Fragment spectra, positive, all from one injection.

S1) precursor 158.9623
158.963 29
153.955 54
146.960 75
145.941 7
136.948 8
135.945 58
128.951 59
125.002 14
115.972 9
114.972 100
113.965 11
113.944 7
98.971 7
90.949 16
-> Likely inorganic or metal-containing ion. (p = 0.80). It comes off at 823 s.

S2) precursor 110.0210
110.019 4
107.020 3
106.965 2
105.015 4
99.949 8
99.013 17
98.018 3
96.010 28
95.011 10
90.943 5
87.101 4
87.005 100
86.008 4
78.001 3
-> Likely magnesium adduct ion: MgC2H4N3O+. This scan alone may not settle the call. (p = 0.90). It comes off at 845 s.

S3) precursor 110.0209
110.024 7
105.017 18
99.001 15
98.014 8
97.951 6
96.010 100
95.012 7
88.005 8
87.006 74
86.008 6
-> Likely magnesium adduct ion: MgC2H4N3O+. This scan alone may not settle the call. (p = 0.90). It comes off at 859 s.

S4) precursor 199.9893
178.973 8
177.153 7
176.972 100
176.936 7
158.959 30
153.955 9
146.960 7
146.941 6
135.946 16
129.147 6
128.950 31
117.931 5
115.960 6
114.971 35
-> Likely inorganic or metal-containing ion. (p = 0.80). It comes off at 856 s.

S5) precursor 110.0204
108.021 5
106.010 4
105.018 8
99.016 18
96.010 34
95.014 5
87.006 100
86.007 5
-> Likely magnesium adduct ion: MgC2H4N3O+. This scan alone may not settle the call. (p = 0.90). It comes off at 857 s.

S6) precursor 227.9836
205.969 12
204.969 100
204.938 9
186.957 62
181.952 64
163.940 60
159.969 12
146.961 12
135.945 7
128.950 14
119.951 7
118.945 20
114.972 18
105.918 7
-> Likely inorganic or metal-containing ion. (p = 0.80). It comes off at 824 s.

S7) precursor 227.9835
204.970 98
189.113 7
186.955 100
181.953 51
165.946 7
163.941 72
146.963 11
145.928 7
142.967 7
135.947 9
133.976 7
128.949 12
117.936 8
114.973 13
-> Likely inorganic or metal-containing ion. (p = 0.80). It comes off at 827 s.

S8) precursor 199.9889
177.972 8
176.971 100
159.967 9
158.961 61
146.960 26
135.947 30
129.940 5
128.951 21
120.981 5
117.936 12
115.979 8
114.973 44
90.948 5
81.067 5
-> Likely inorganic or metal-containing ion. (p = 0.80). It comes off at 823 s.

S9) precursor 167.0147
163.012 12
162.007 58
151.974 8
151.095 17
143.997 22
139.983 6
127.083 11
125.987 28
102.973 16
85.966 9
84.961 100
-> Likely manganese adduct ion: MnC6H10NO+. (p = 0.63). It comes off at 851 s.

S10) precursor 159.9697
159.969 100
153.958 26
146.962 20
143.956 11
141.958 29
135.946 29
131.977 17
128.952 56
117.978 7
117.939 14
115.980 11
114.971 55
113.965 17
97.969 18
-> Likely inorganic or metal-containing ion. (p = 0.80). It comes off at 846 s.

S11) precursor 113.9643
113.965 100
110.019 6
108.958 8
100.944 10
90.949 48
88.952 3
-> Likely iron adduct ion: FeC2H4NO+. (p = 0.96). It comes off at 839 s.

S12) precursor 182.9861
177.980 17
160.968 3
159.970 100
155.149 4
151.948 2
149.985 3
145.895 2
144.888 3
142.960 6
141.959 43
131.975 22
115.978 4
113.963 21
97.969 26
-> Likely inorganic or metal-containing ion. (p = 0.80). It comes off at 864 s.

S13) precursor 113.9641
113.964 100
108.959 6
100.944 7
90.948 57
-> Likely iron adduct ion: FeC2H4NO+. (p = 0.96). It comes off at 837 s.

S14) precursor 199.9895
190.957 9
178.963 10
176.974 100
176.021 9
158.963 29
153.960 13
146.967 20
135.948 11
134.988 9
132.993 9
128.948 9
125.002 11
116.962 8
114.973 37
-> Likely inorganic or metal-containing ion. This scan alone may not settle the call. (p = 0.76). It comes off at 872 s.

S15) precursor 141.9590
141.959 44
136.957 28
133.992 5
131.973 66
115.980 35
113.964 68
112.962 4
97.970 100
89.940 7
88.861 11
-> Likely inorganic or metal-containing ion. (p = 0.80). It comes off at 843 s.

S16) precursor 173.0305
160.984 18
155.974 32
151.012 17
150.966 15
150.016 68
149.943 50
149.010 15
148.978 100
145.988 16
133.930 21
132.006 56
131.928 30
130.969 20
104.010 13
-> Likely inorganic or metal-containing ion. (p = 0.65). It comes off at 835 s.

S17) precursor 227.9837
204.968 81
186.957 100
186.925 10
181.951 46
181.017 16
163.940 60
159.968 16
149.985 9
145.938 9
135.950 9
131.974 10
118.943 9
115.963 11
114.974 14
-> Likely inorganic or metal-containing ion. (p = 0.80). It comes off at 825 s.

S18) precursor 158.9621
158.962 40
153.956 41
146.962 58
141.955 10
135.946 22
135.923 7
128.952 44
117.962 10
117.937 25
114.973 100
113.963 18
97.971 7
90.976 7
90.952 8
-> Likely inorganic or metal-containing ion. (p = 0.80). It comes off at 820 s.

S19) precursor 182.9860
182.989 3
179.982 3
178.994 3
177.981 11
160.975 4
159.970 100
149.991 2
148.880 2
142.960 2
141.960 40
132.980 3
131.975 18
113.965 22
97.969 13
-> Likely inorganic or metal-containing ion. (p = 0.80). It comes off at 871 s.

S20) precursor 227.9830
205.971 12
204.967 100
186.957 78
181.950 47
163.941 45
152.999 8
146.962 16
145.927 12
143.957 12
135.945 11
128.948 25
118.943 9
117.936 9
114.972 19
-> Likely inorganic or metal-containing ion. (p = 0.80). It comes off at 820 s.

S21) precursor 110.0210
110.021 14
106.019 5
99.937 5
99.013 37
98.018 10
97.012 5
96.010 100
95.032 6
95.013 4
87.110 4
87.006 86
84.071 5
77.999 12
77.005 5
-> Likely magnesium adduct ion: MgC2H4N3O+. This scan alone may not settle the call. (p = 0.90). It comes off at 844 s.

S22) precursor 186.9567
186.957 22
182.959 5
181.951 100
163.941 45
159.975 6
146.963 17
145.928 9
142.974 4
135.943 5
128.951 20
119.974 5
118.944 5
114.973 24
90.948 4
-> Likely inorganic or metal-containing ion. (p = 0.80). It comes off at 822 s.

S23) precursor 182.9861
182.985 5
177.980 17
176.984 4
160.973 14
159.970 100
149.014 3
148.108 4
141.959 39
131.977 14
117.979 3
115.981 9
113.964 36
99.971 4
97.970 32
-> Likely inorganic or metal-containing ion. (p = 0.80). It comes off at 863 s.

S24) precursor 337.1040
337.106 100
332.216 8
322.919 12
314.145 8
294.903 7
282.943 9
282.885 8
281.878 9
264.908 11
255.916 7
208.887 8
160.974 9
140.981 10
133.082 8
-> Best ion formula, uncertain: C18H18NaO5+. This scan alone may not settle the call. It comes off at 849 s.

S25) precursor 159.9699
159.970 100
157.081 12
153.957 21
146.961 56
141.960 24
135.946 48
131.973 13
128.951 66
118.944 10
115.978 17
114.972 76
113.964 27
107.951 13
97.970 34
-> Likely inorganic or metal-containing ion. (p = 0.80). It comes off at 845 s.

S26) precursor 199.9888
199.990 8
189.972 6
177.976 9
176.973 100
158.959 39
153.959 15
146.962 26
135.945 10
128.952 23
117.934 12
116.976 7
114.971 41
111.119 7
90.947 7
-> Likely inorganic or metal-containing ion. (p = 0.80). It comes off at 821 s.

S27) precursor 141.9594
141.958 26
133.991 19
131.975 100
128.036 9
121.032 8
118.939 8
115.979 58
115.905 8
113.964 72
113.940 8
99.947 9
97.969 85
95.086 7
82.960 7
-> Likely inorganic or metal-containing ion. (p = 0.80). It comes off at 842 s.

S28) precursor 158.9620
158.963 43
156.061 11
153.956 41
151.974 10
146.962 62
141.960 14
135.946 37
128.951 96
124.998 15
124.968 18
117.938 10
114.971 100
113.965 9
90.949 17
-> Likely inorganic or metal-containing ion. (p = 0.80). It comes off at 821 s.

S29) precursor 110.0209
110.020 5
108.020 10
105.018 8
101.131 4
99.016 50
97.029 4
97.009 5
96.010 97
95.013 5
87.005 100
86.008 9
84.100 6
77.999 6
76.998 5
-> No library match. No formula scored well. It comes off at 832 s.

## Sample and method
Organism: Mus musculus
MS platform: maXis
Sample: material: placenta; treatment: saline, no Streptococcus
Dataset: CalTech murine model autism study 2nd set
